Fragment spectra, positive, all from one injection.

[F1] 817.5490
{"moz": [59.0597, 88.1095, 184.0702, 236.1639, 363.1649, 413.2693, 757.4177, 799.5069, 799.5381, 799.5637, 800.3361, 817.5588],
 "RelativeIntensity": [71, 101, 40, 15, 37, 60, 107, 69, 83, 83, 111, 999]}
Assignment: Mass differences fit H2O to 799.5381. Small ions: 59.0597 C2H7N2+. Formula: undetermined. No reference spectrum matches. RT 3.4 min.

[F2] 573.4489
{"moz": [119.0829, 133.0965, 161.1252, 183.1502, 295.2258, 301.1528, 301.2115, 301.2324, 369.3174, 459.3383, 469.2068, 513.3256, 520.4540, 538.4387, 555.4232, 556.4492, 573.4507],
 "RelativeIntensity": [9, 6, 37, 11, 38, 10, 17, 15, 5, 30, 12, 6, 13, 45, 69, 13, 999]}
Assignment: Ion formula C34H62NaO5+; adduct and structure open. Another ion of the same compound would help confirm this. RT 3.5 min.

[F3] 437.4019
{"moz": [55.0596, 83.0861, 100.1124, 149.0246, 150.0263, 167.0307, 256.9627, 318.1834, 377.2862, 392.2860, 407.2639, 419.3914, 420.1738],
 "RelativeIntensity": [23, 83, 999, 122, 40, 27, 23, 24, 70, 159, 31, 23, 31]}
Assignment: Small ions: 100.1124 C6H14N+, 83.0861 C6H11+. Formula: undetermined. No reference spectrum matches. RT 4.5 min.

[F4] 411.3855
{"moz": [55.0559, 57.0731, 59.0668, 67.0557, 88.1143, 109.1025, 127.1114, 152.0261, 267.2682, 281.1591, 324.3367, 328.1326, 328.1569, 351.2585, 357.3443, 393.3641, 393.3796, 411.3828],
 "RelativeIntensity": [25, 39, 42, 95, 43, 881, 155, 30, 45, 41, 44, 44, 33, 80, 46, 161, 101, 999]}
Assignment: Best ion formula, uncertain: C26H51O3+. This scan alone may not settle the call. RT 4.5 min.

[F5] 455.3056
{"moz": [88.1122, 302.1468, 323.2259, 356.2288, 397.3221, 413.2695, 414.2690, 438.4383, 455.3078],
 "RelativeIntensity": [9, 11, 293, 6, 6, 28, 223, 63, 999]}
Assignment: Tentative formulas, best first: C31H39N2O+ (score 0.35, explains 69%). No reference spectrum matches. RT 4.8 min.

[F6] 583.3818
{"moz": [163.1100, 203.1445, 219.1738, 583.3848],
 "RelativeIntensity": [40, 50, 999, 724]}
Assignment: Best ion formula, uncertain: C33H51N4O5+. Estimated probability 0.57. RT 5.6 min.
Annotated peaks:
219.1738 C15H23O+
583.3848 C33H51N4O5+ (precursor)
Structure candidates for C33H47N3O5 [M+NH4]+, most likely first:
46% CC(C)(C)c1cc(Cn2c(=O)[nH]c(=O)n(Cc3cc(C(C)(C)C)c(O)c(C(C)(C)C)c3)c2=O)cc(C(C)(C)C)c1O
54% not listed

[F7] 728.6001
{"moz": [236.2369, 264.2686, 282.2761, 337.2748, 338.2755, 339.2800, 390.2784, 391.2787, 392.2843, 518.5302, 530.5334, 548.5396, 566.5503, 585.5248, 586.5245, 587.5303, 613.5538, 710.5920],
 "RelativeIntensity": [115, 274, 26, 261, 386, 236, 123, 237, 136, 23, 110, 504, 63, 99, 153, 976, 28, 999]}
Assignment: Ion C42H82NO8+, likely [M+H]+ of C42H81NO8; structure open. Likely class: Sphingolipids. Estimated probability 0.88. RT 6.7 min.
Annotated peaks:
236.2369 C16H30N+
264.2686 C18H34N+
337.2748 C21H37O3+
390.2784 C27H36NO+
548.5396 C36H70NO2+ (C6H12O6 lost)
566.5503 C36H72NO3+ (C6H10O5 lost)
585.5248 C39H69O3+ (C3H13NO5 lost)
710.5920 C42H80NO7+ (H2O lost)

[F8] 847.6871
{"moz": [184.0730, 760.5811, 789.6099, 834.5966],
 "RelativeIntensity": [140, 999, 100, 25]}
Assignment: Best ion formula, uncertain: C47H96N2O8P+. This scan alone may not settle the call. RT 6.8 min.

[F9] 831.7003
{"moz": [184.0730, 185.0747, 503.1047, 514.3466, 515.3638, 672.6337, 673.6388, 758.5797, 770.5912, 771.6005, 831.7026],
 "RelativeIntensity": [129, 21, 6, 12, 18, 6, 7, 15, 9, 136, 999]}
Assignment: Best ion formula, uncertain: C48H97NO7P+. What was isolated is the M+1 isotope of that ion. RT 8.8 min.

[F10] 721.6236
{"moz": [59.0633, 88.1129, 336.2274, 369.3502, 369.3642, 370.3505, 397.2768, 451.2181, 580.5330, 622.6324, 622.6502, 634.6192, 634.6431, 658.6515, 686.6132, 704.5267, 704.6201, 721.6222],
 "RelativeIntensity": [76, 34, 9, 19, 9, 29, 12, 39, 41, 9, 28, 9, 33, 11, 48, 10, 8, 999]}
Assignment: Best ion formula, uncertain: C47H81N2O3+. Another ion of the same compound would help confirm this. RT 9.0 min.

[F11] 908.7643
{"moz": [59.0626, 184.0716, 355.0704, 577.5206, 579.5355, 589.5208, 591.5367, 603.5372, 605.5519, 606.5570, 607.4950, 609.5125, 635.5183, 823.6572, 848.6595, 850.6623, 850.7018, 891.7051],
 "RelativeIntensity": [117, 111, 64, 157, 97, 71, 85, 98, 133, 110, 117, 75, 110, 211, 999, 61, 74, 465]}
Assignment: Ion formula C56H103NNaO6+; adduct and structure open. Another ion of the same compound would help confirm this. RT 9.7 min.

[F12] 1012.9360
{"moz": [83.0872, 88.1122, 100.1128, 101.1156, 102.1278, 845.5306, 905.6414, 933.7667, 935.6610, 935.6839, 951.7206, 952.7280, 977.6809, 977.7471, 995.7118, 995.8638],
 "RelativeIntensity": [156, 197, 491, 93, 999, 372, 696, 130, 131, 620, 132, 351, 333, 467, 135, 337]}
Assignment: Small ions: 102.1278 C6H16N+, 100.1128 C6H14N+, 88.1122 C5H14N+. Formula: undetermined. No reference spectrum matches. RT 10.7 min.

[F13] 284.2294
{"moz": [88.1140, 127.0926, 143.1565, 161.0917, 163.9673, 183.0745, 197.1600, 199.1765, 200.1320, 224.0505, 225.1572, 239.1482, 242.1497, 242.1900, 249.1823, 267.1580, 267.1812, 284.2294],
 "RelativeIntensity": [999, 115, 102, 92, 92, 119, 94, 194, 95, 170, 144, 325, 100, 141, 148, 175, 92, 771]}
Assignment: Mass differences fit C3H9N to 225.1572. Formula: undetermined. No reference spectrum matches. RT 11.6 min.

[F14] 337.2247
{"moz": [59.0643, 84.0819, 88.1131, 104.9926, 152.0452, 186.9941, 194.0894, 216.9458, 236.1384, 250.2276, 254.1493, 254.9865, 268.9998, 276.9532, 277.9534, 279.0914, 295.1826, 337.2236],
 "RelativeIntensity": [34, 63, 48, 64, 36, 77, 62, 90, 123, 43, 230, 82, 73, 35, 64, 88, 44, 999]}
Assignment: Small ions: 152.0452 C6H6N3O2+. Formula: undetermined. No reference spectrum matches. RT 12.3 min.

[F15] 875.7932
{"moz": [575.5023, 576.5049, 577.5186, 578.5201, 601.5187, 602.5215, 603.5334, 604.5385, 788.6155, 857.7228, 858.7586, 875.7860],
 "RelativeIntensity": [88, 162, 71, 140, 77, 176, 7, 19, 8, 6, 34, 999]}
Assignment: Best ion formula, uncertain: C55H104NO6+. What was isolated is the M+1 isotope of that ion. RT 12.3 min.

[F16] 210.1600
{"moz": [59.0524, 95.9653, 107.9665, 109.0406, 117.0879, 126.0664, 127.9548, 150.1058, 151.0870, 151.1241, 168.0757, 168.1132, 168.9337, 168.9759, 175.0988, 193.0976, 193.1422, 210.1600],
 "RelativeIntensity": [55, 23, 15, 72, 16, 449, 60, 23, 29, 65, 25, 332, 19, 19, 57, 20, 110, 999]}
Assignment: Best ion formula, uncertain: C11H20N3O+. The call may need more than this one scan. Estimated probability 0.68. RT 14.2 min.
Annotated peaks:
109.0406 C5H5N2O+ (C6H15N lost)
126.0664 C5H8N3O+ (C6H12 lost)
151.0870 C8H11N2O+ (C3H9N lost)
151.1241 C9H15N2+ (C2H5NO lost)
168.1132 C8H14N3O+ (C3H6 lost)
210.1600 C11H20N3O+ (precursor)

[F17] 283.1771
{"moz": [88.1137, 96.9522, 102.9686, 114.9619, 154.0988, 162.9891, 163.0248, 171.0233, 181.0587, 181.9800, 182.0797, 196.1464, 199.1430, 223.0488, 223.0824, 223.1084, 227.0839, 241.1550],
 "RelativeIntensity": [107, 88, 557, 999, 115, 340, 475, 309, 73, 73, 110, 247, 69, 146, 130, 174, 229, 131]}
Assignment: Formula: undetermined. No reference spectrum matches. RT 14.3 min.

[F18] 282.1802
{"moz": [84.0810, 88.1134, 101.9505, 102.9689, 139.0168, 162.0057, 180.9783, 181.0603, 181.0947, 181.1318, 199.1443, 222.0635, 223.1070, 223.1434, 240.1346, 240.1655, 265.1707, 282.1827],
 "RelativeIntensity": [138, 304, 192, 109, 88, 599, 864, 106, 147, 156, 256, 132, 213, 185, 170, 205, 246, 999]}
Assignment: Mass differences fit C3H6 to 240.1346, C3H9N to 223.1070. Small ions: 84.0810 C5H10N+. Formula: undetermined. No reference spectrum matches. RT 15.3 min.

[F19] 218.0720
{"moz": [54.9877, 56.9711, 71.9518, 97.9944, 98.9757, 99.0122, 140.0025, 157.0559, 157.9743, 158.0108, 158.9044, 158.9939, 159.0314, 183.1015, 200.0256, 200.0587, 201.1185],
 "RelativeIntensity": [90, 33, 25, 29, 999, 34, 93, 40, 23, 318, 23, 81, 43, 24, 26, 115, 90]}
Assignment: Probably not a sample metabolite as such: calcium adduct ion, CaC7H16NO4+. Estimated probability 0.62. RT 18.0 min.

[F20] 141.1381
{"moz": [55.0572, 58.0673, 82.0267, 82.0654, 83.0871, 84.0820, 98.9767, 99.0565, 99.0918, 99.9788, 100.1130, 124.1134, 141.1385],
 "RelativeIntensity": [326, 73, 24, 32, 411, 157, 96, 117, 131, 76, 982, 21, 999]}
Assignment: Best ion formula, uncertain: C8H17N2+. Estimated probability 0.79. RT 19.2 min.
Annotated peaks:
99.0918 C5H11N2+ (C3H6 lost)
100.1130 C6H14N+ (C2H3N lost)
141.1385 C8H17N2+ (precursor)

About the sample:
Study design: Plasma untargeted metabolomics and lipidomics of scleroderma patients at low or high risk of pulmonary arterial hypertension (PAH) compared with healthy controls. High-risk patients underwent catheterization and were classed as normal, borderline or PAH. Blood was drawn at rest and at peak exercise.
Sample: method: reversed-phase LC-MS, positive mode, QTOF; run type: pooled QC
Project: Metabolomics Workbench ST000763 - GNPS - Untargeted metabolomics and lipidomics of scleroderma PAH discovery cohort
